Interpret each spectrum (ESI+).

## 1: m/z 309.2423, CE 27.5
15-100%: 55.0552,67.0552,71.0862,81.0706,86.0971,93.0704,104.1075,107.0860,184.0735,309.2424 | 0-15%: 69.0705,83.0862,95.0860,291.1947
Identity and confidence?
Low-mass fragments fit 107.0860 C8H11+, 104.1075 C5H14NO+, 95.0860 C7H11+, 93.0704 C7H9+, 86.0971 C5H12N+, 83.0862 C6H11+, 81.0706 C6H9+, 71.0862 C5H11+, 69.0705 C5H9+. Commonly read as 104.1075 (choline), though other structures fit. No confident formula. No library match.

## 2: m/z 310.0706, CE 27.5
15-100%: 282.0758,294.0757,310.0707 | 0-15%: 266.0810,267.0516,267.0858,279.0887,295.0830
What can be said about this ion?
Tentative composition C17H12NO5+. Confidence 0.76.
Peak assignments: 266.0810 = C16H12NO3+ (loss of CO2); 282.0758 = C16H12NO4+ (loss of CO); 310.0707 = precursor

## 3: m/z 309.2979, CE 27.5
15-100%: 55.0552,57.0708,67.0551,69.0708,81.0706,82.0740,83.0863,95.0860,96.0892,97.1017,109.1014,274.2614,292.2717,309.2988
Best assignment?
Mass differences fit NH3 to 292.2717, H2O + NH3 to 274.2614. Low-mass fragments fit 109.1014 C8H13+, 97.1017 C7H13+, 95.0860 C7H11+, 83.0863 C6H11+. No confident formula. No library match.

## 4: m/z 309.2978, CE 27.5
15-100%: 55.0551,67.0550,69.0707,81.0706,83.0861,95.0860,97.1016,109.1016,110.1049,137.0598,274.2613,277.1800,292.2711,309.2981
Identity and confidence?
Mass differences fit NH3 to 292.2711, H2O + NH3 to 274.2613. Low-mass fragments fit 109.1016 C8H13+, 97.1016 C7H13+, 95.0860 C7H11+, 83.0861 C6H11+, 81.0706 C6H9+. No confident formula. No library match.

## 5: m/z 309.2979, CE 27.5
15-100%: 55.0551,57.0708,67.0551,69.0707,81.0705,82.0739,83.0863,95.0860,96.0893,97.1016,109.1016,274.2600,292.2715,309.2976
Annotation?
Mass differences fit NH3 to 292.2715, H2O + NH3 to 274.2600. Low-mass fragments fit 109.1016 C8H13+, 97.1016 C7H13+, 95.0860 C7H11+, 83.0863 C6H11+, 81.0705 C6H9+. No confident formula. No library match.

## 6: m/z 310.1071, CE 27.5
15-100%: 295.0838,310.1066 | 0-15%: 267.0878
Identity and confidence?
C18H16NO4+; most likely C18H15NO4 as [M+H]+. No structure assigned. Confidence 0.83.
Possible structures for C18H15NO4 [M+H]+ (probability): Lunamarine, COc1ccc2c(=O)cc(-c3ccc4c(c3)OCO4)n(C)c2c1, p=0.11; not listed, p=0.89
Peak assignments: 295.0838 = C17H13NO4+•; 310.1066 = precursor

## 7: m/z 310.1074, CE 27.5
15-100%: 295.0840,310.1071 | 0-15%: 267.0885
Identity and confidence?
C18H16NO4+; most likely C18H15NO4 as [M+H]+. No structure assigned. Confidence 0.83.
Possible structures for C18H15NO4 [M+H]+ (probability): Lunamarine, COc1ccc2c(=O)cc(-c3ccc4c(c3)OCO4)n(C)c2c1, p=0.11; not listed, p=0.89
Peak assignments: 295.0840 = C17H13NO4+•; 310.1071 = precursor

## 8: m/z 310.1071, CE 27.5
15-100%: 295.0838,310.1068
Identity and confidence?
C18H16NO4+; most likely C18H15NO4 as [M+H]+. No structure assigned. Confidence 0.83.
Possible structures for C18H15NO4 [M+H]+ (probability): Lunamarine, COc1ccc2c(=O)cc(-c3ccc4c(c3)OCO4)n(C)c2c1, p=0.11; not listed, p=0.89
Peak assignments: 295.0838 = C17H13NO4+•; 310.1068 = precursor

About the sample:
Species named by the depositors: Coptis chinensis
Instrument: Q Exactive
Title: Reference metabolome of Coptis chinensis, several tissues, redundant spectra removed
